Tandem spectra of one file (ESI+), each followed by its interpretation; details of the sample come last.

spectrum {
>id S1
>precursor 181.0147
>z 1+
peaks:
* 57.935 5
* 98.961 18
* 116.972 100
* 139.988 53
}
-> Reads as inorganic or metal-containing ion. Elutes at 10.6 min.

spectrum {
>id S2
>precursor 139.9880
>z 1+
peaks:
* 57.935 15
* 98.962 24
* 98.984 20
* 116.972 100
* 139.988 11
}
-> Reads as inorganic or metal-containing ion. Elutes at 10.8 min.

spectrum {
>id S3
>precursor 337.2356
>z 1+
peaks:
* 55.055 5 "C4H7+"
* 57.071 7 "C4H9+"
* 67.055 12 "C5H7+"
* 69.071 9 "C5H9+"
* 81.070 16 "C6H9+"
* 93.070 5 "C7H9+"
* 95.086 15 "C7H11+"
* 109.102 8 "C8H13+"
* 121.102 5 "C9H13+"
* 137.057 29 "C6H10NaO2+"
* 147.117 4 "C11H15+"
* 151.074 6 "C7H12NaO2+"
* 177.125 5 "C10H18NaO+"
* 179.105 6 "C9H16NaO2+"
* 193.120 6 "C10H18NaO2+"
* 221.153 7
* 235.168 13 "C13H24NaO2+"
* 249.147 10 "C13H22NaO3+ (loss of C5H12O)"
* 263.163 15 "C14H24NaO3+ (loss of C4H10O)"
* 296.213 12
* 319.227 9
* 337.236 100 "precursor"
}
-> Tentatively the lipid FA 18:1;O2 (C18H34O4, [M+Na]+). Elutes at 10.8 min.

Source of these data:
MS platform: Q Exactive
Method: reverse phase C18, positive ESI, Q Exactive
Extract: methanol-water 1:1
Material: Cheese
Study: Burger ingredients common human diet
Keywords: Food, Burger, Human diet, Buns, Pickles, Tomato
